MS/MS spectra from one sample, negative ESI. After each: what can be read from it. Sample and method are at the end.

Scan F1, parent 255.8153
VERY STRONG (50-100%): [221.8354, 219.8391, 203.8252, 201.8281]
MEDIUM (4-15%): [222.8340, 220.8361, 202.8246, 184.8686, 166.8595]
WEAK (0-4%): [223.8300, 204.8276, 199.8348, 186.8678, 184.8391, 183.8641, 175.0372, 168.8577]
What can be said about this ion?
Likely inorganic or metal-containing ion. (p = 0.80). Elutes at 999 s. CE 18.

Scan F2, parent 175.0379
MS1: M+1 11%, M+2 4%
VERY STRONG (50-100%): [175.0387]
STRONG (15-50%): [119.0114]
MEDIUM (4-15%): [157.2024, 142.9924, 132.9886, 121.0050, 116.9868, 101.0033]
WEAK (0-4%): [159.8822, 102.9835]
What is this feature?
Ion formula probably C10H7O3-. This scan alone may not settle the call. Elutes at 1213 s. CE 12.

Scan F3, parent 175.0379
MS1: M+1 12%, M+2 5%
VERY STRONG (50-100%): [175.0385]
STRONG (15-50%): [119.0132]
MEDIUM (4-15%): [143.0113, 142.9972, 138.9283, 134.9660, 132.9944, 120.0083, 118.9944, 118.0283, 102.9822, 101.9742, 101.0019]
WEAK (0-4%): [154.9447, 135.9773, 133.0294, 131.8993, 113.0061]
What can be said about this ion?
Ion formula probably C10H7O3-. This scan alone may not settle the call. Elutes at 857 s. CE 12.

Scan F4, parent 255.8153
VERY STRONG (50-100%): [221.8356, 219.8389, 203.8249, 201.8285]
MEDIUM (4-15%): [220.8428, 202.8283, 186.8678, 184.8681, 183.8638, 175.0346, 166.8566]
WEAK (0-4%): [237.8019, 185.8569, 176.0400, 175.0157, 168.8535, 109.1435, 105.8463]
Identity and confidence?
Likely inorganic or metal-containing ion. (p = 0.80). Elutes at 976 s. CE 18.

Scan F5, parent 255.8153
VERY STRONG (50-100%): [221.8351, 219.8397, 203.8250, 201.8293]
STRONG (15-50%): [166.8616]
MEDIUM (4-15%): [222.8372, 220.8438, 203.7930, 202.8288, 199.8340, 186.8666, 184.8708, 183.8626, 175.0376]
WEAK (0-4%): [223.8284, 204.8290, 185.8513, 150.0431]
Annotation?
Likely inorganic or metal-containing ion. (p = 0.80). Elutes at 825 s. CE 18.

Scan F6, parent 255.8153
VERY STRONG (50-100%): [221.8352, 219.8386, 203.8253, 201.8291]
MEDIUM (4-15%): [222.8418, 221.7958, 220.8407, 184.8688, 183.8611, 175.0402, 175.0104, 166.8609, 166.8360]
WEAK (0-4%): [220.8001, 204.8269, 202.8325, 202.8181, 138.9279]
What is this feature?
Likely inorganic or metal-containing ion. (p = 0.80). Elutes at 942 s. CE 18.

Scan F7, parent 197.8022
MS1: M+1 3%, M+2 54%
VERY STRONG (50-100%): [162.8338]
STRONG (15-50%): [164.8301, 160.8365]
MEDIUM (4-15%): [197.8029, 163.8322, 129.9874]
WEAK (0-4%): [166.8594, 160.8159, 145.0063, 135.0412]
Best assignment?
Likely inorganic or metal-containing ion. (p = 0.80). Elutes at 1035 s. CE 13.

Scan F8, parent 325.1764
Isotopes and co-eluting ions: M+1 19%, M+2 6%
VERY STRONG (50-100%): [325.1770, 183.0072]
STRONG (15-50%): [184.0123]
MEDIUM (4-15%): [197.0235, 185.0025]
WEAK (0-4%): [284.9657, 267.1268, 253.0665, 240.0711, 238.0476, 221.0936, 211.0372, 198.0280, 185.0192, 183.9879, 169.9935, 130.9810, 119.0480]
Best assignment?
Reads as iron adduct ion (FeC12H33N2O4-). (p = 0.54). Elutes at 1279 s. CE 24.

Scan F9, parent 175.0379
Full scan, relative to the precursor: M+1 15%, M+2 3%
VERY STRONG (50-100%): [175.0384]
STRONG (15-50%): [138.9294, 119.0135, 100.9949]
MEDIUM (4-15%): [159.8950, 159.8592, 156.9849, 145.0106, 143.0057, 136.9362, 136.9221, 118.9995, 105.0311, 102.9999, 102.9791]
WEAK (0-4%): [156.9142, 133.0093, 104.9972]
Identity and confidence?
Ion formula probably C10H7O3-. This scan alone may not settle the call. Elutes at 1062 s. CE 12.

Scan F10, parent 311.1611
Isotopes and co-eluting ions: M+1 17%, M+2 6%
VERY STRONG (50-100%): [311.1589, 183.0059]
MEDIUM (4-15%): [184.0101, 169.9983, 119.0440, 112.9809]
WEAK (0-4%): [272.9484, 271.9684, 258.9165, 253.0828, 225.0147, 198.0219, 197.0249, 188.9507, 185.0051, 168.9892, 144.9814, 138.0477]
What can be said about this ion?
Formula candidates: C13H28O6P- (27% of fragment height). Elutes at 1230 s. CE 22.

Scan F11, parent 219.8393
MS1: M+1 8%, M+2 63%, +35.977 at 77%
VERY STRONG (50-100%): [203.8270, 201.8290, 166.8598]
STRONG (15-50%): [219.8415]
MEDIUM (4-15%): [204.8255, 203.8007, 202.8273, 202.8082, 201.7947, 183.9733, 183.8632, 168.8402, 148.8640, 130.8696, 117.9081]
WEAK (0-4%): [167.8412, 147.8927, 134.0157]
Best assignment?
Likely inorganic or metal-containing ion. (p = 0.80). Elutes at 845 s. CE 15.

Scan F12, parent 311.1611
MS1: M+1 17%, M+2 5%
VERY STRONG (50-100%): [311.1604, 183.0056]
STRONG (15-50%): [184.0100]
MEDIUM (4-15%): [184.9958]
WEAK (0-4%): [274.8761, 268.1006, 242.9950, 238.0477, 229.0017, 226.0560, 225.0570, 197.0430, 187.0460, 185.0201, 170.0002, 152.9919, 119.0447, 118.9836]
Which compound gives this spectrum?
Formula candidates: C13H28O6P- (27% of fragment height). Elutes at 1261 s. CE 22.

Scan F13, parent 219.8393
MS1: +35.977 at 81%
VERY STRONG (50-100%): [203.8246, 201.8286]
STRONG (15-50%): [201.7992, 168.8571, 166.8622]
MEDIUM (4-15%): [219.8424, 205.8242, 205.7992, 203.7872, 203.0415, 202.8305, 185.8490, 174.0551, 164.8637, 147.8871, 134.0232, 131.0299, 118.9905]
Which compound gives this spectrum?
Likely inorganic or metal-containing ion. (p = 0.80). Elutes at 950 s. CE 15.

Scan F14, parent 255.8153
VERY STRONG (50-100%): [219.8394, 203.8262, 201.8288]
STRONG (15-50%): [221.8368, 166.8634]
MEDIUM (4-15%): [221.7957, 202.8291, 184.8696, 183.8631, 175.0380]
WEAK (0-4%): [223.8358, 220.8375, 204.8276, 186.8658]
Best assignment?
Likely inorganic or metal-containing ion. (p = 0.80). Elutes at 779 s. CE 18.

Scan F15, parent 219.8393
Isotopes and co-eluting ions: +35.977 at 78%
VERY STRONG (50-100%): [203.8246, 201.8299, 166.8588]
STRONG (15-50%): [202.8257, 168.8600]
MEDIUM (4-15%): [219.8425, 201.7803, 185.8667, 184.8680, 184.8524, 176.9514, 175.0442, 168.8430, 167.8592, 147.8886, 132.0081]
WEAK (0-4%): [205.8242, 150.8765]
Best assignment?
Likely inorganic or metal-containing ion. (p = 0.80). Elutes at 809 s. CE 15.

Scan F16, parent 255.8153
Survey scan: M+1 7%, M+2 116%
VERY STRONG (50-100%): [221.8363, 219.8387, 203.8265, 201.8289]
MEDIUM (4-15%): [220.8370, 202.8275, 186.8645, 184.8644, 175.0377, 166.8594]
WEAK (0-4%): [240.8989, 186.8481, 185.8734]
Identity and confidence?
Likely inorganic or metal-containing ion. (p = 0.80). Elutes at 872 s. CE 18.

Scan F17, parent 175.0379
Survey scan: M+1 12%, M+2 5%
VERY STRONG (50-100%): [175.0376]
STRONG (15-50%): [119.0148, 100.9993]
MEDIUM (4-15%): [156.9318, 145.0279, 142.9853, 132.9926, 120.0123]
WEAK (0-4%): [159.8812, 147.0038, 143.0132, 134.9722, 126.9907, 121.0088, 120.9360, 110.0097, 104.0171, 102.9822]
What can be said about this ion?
Ion formula probably C10H7O3-. This scan alone may not settle the call. Elutes at 1018 s. CE 12.

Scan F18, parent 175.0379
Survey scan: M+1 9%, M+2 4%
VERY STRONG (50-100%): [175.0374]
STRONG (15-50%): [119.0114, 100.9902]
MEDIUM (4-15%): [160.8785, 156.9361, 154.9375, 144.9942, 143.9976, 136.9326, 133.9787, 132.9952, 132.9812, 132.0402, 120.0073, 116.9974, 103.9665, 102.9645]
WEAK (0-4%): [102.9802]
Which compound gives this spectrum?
Ion formula probably C10H7O3-. This scan alone may not settle the call. Elutes at 916 s. CE 12.

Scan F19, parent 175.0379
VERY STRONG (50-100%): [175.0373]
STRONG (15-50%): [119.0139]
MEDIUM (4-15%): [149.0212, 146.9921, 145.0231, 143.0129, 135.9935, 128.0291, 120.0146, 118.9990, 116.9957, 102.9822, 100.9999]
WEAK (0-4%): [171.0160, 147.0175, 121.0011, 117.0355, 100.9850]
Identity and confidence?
The ion is C10H7O3-. This scan alone may not settle the call. Elutes at 1242 s. CE 12.

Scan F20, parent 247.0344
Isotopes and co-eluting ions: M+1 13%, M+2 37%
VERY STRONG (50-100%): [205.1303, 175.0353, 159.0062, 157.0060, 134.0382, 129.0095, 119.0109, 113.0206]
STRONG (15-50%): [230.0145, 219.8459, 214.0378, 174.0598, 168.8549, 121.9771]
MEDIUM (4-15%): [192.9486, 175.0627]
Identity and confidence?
Formula candidates: C8H11ClF3O3- (54% of fragment height). The first would be C8H12ClF3O3 as [M-H]-. If C8H11ClF3O3-: fragments: 175.0353 C8H6F3O-, 157.0060 C4H7ClFO3-, 129.0095 C6H6ClO-, 119.0109 C5H2F3-. Elutes at 821 s. CE 17.3.

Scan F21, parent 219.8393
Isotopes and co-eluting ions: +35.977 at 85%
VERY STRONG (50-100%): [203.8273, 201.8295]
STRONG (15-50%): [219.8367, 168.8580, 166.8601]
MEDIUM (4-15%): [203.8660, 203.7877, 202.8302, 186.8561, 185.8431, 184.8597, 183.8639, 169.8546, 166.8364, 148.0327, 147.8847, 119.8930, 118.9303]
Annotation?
Likely inorganic or metal-containing ion. (p = 0.80). Elutes at 904 s. CE 15.

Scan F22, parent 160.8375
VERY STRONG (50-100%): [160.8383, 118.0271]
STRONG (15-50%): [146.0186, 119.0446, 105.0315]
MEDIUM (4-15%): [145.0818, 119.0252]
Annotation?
Likely inorganic or metal-containing ion. This scan alone may not settle the call. (p = 0.64). Elutes at 1027 s. CE 10.4.

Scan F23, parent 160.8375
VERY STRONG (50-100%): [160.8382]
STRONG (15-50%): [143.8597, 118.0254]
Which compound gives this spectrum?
Likely inorganic or metal-containing ion. This scan alone may not settle the call. (p = 0.77). Elutes at 901 s. CE 10.4.

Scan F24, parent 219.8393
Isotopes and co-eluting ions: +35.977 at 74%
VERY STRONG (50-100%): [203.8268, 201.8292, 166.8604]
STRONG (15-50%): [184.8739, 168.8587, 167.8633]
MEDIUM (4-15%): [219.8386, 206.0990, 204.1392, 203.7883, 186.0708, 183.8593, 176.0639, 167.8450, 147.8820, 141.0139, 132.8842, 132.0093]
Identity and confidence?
Likely inorganic or metal-containing ion. (p = 0.80). Elutes at 996 s. CE 15.

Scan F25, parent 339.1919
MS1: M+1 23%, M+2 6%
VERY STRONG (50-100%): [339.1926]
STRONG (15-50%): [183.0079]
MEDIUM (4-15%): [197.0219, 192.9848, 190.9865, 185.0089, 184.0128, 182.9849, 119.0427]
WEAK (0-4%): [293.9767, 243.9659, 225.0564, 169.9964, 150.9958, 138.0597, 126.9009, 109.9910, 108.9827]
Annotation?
Ion formula probably C22H27O3-. This scan alone may not settle the call. (p = 0.73). Elutes at 1242 s. CE 25.

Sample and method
Species: Homo sapiens
Mass spectrometer: Agilent 6550 QTOF
Method: HILIC negative mode
Material: follicular fluid
Sample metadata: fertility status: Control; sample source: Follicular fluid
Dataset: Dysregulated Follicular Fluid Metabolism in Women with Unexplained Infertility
